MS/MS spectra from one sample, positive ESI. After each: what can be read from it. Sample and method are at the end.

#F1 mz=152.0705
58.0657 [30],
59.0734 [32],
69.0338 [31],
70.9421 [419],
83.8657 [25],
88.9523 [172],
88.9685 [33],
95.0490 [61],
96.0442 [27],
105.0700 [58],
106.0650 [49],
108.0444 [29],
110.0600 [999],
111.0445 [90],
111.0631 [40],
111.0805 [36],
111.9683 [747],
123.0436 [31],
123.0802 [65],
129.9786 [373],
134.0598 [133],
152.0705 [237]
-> [M+H]+ of C8H9NO2, probably Acetaminophen, CC(=O)Nc1ccc(O)cc1. Retention time: 86 s.

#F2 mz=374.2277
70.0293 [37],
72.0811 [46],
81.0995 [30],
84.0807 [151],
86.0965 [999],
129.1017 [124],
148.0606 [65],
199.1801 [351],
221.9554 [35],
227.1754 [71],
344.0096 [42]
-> Tentatively Ile-Ile-Glu, CCC(C)C(N)C(=O)NC(C(=O)NC(CCC(=O)O)C(=O)O)C(C)CC or a related isomer (C17H31N3O6, [M+H]+). Retention time: 87 s.
Chance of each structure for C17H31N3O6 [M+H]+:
- Ile-Ile-Glu, CCC(C)C(N)C(=O)NC(C(=O)NC(CCC(=O)O)C(=O)O)C(C)CC: 16%
- Leu-Leu-Glu, CC(C)CC(N)C(=O)NC(CC(C)C)C(=O)NC(CCC(=O)O)C(=O)O: 10%
- Ile-Leu-Glu, CCC(C)C(N)C(=O)NC(CC(C)C)C(=O)NC(CCC(=O)O)C(=O)O: 7%
- Leu-Ile-Glu, CCC(C)C(NC(=O)C(N)CC(C)C)C(=O)NC(CCC(=O)O)C(=O)O: 5%
- something else: 62%
Peak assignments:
- 227.1754: C12H23N2O2+ (loss of C5H9NO4)
- 199.1801: C11H23N2O+ (loss of C6H9NO5)
- 148.0606: C5H10NO4+
- 129.1017: C6H13N2O+
- 86.0965: C5H12N+
- 84.0807: C5H10N+
- 72.0811: C4H10N+

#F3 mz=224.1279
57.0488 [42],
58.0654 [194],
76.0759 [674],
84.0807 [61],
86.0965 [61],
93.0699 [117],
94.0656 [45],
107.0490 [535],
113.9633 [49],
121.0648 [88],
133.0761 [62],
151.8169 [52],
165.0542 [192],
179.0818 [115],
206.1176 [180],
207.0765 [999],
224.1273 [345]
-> The ion is C12H18NO3+. Retention time: 88 s.
Peak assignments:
- 224.1273: precursor
- 206.1176: C12H16NO2+ (loss of H2O)
- 165.0542: C9H9O3+ (loss of C3H9N)
- 121.0648: C8H9O+ (loss of C4H9NO2)
- 107.0490: C7H7O+ (loss of C5H11NO2)
- 94.0656: C6H8N+ (loss of C6H10O3)
- 93.0699: C7H9+ (loss of C5H9NO3)
- 86.0965: C5H12N+ (loss of C7H6O3)
- 84.0807: C5H10N+ (loss of C7H8O3)
- 76.0759: C3H10NO+ (loss of C9H8O2)
- 58.0654: C3H8N+ (loss of C9H10O3)

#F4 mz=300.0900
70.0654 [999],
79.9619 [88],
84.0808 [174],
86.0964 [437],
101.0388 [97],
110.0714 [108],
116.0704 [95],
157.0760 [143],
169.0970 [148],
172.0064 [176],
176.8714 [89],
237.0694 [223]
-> By mass alone: 157.0760 C10H9N2+, 116.0704 C5H10NO2+, 110.0714 C5H8N3+, 101.0388 C8H5+, 86.0964 C5H12N+, 84.0808 C5H10N+, 70.0654 C4H8N+. Often a marker: 86.0964 (leucine or isoleucine immonium), 84.0808 (lysine or pipecolate immonium), 70.0654 (proline immonium); isomers are possible. Retention time: 87 s.

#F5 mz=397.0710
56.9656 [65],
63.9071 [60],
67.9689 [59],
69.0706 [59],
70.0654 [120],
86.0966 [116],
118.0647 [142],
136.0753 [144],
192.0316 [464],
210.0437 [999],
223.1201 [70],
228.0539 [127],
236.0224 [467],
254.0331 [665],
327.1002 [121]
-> By mass alone: 118.0647 C8H8N+, 86.0966 C5H12N+, 70.0654 C4H8N+. Tentative formulas, best first: C16H17N2O8S+ 0.14; C18H19Cl2N2O4+ 0.12. Retention time: 90 s.

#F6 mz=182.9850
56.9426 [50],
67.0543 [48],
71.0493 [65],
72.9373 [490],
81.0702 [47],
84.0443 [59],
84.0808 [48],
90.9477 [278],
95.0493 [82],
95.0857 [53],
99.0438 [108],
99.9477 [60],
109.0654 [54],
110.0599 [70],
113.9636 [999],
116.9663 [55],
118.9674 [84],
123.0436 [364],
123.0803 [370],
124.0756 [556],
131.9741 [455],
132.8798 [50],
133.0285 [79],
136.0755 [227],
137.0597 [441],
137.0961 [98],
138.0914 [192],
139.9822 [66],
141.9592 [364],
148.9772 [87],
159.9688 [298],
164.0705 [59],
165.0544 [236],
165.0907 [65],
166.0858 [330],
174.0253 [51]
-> Likely inorganic or metal-containing ion. This scan alone may not settle the call. Retention time: 85 s.

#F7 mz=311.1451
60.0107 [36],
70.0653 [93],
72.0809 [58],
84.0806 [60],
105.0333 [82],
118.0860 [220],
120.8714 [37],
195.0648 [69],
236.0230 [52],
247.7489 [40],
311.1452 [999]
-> By mass alone: 118.0860 C5H12NO2+, 84.0806 C5H10N+, 72.0809 C4H10N+, 70.0653 C4H8N+. Often a marker: 84.0806 (lysine or pipecolate immonium), 70.0653 (proline immonium); isomers are possible. Tentative formulas, best first: C11H23N2O8+ 0.18. Retention time: 90 s.

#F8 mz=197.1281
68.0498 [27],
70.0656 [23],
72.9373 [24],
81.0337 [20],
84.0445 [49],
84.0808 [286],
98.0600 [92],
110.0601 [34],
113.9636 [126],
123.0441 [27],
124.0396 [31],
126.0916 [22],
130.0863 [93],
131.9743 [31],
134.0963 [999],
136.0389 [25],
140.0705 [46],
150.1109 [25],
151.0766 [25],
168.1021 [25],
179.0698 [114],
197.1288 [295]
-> Tentatively alpha-Amino-1H-pyrrole-1-hexanoic acid, NC(CCCCn1cccc1)C(=O)O (C10H16N2O2, [M+H]+). Class: Carboxylic acids and derivatives. Retention time: 85 s.
Chance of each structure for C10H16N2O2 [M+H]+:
- alpha-Amino-1H-pyrrole-1-hexanoic acid, NC(CCCCn1cccc1)C(=O)O: 68%
- something else: 32%
Peak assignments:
- 197.1288: precursor
- 140.0705: C7H10NO2+ (loss of C3H7N)
- 134.0963: C9H12N+ (loss of CH5NO2)
- 130.0863: C6H12NO2+ (loss of C4H5N)
- 98.0600: C5H8NO+ (loss of C5H9NO)
- 84.0808: C5H10N+ (loss of C5H7NO2)
- 84.0445: C4H6NO+ (loss of C6H11NO)

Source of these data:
Organism or sample type: Homo sapiens
Instrument: Q Exactive
Study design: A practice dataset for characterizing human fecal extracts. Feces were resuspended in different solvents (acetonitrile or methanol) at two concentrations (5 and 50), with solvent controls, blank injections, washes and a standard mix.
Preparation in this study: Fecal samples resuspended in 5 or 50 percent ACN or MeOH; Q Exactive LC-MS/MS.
Material: feces
Extract: 50% methanol
Study: Fecal characterization test dataset
